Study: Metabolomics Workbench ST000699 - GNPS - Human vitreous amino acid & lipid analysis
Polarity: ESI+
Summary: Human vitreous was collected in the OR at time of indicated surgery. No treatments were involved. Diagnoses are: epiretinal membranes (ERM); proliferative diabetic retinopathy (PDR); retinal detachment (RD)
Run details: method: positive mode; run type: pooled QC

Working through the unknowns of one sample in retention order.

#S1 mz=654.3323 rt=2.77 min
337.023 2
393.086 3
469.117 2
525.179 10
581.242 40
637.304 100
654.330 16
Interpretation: Main product ions: 637.304 C33H51O8P2+, 581.242 C29H43O8P2+, 525.179 C25H35O8P2+. [M+NH4]+ of C33H50O8P2; best candidate, uncertain: CC(C)(C)c1ccc(OP2(=O)OCC3(CO2)COP(=O)(Oc2ccc(C(C)(C)C)cc2C(C)(C)C)OC3)c(C(C)(C)C)c1.
Candidates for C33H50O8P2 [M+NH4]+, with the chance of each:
CC(C)(C)c1ccc(OP2(=O)OCC3(CO2)COP(=O)(Oc2ccc(C(C)(C)C)cc2C(C)(C)C)OC3)c(C(C)(C)C)c1: 63%
other: 37%

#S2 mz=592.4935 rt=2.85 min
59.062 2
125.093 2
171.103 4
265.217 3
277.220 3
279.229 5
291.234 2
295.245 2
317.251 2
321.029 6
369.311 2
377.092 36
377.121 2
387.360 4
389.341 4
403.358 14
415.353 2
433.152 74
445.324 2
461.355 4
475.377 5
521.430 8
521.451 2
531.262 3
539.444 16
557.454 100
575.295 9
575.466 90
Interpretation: Losses from the precursor: NH3 to 575.466. Main product ions: 575.466 C36H63O5+, 557.454 C36H61O4+, 539.444 C36H59O3+, 475.377 C30H51O4+, 403.358 C27H47O2+, 387.360 C27H47O+. Ion C36H66NO5+, likely [M+NH4]+ of C36H62O5; structure open.

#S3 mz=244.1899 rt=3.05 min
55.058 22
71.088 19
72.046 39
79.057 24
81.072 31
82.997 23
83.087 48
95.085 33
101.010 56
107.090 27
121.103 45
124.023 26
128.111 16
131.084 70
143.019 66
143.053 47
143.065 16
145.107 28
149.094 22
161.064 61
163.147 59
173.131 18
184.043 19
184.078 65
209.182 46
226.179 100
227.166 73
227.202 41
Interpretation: Losses from the precursor: H2O to 226.179. Small ions: 95.085 C7H11+.

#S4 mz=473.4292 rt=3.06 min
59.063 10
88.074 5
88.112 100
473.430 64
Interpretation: Tentative composition C27H57N2O4+. This ion alone may not settle the call.

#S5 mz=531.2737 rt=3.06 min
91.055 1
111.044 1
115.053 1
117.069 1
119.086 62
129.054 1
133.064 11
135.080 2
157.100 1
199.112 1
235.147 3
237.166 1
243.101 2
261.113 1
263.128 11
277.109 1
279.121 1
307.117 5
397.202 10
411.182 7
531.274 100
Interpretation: Tentative composition C33H39O6+. This ion alone may not settle the call.

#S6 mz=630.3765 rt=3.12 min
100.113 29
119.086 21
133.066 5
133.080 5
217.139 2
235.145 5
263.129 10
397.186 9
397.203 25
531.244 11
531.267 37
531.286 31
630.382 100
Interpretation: Small ions: 119.086 C9H11+, 100.113 C6H14N+.

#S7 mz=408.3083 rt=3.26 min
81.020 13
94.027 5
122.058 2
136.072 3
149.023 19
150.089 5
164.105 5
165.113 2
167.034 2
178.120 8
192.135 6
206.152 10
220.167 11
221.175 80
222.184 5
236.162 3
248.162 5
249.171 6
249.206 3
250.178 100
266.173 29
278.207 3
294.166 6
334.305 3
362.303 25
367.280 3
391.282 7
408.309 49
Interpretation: Losses from the precursor: CH2O2 to 362.303. Tentative composition C24H42NO4+. A better scan would help confirm this.

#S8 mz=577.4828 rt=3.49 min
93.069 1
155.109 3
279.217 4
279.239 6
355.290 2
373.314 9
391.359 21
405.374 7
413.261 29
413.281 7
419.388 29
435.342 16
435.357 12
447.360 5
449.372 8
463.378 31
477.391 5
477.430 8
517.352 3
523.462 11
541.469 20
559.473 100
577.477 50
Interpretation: Losses from the precursor: H2O to 559.473. Tentative composition C36H65O5+.

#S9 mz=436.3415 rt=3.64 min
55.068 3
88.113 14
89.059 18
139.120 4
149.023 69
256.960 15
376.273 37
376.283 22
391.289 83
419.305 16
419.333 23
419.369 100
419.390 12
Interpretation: The ion is C26H46NO4+. A better scan would help confirm this.

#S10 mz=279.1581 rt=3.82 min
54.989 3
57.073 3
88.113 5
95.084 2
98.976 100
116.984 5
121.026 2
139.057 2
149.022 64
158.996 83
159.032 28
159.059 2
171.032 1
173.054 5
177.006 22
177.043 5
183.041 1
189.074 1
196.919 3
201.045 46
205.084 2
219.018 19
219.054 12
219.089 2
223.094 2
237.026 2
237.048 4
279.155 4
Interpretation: Reads as calcium adduct ion (CaC10H27N2O4+).

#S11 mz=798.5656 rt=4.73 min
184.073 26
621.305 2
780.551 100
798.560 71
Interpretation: Ion C44H81NO9P+, likely [M+H]+ of C44H80NO9P; structure open. A better scan would help confirm this.

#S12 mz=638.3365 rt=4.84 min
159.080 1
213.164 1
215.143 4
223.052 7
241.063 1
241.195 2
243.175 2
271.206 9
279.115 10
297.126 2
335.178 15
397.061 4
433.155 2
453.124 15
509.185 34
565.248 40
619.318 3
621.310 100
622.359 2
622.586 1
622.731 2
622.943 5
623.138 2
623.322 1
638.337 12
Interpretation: Losses from the precursor: NH3 to 621.310. Assigned ions: 621.310 C33H51O7P2+, 565.248 C29H43O7P2+, 509.185 C25H35O7P2+. Tentative composition C33H54NO7P2+.
Candidates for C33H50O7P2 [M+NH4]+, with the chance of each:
CC(C)(C)c1ccc(OP2OCC3(CO2)COP(=O)(Oc2ccc(C(C)(C)C)cc2C(C)(C)C)OC3)c(C(C)(C)C)c1: 30%
other: 70%

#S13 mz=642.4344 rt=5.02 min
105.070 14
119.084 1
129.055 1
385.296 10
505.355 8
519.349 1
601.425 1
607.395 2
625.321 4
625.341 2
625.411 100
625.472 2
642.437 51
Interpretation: Losses from the precursor: NH3 to 625.411. Peaks explained: 625.411 C38H57O7+, 505.355 C30H49O6+, 385.296 C22H41O5+, 105.070 C8H9+. Tentative composition C38H60NO7+.
Candidates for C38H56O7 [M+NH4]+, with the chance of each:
CCCCCCCCCCCCCCCC(=O)OCC(O)C1OC(c2ccc(C)cc2)OC2COC(c3ccc(C)cc3)OC21 (in silico): 10%
other: 90%

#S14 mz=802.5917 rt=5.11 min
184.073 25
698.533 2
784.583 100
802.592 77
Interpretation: Losses from the precursor: H2O to 784.583. Tentatively the lipid PC 36:2;O (C44H84NO9P, [M+H]+). A better scan would help confirm this.

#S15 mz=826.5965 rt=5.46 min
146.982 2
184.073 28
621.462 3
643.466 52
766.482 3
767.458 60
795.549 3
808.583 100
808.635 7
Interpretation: Tentatively the lipid PC 38:4;O (C46H84NO9P, [M+H]+). This ion alone may not settle the call.

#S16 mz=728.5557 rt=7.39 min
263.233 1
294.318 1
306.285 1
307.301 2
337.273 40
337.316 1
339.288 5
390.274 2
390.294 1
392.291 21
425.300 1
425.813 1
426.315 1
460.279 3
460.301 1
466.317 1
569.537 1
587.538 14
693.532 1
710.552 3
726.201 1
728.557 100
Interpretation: Losses from the precursor: C2H8NO4P to 587.538. Main product ions: 392.291 C20H43NO4P+, 337.273 C21H37O3+. Tentatively the lipid PE O-36:3 (C41H78NO7P, [M+H]+).

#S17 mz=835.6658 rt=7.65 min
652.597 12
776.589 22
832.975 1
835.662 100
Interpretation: Likely the lipid SM 42:2;O2 (C47H93N2O6P, [M+Na]+).

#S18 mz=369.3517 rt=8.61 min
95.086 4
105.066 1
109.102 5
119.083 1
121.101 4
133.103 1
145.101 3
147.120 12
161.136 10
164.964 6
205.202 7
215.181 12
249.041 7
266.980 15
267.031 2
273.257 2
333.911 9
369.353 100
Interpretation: The ion is C27H45+. A better scan would help confirm this.

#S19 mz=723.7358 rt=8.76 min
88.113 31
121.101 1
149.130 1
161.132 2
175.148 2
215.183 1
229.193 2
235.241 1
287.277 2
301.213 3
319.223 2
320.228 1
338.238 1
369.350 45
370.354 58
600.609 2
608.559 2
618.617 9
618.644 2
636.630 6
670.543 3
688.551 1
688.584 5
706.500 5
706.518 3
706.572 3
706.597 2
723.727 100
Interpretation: Small ions: 88.113 C5H14N+. Tentative formulas, best first: C46H95N2O3+, score 0.30.
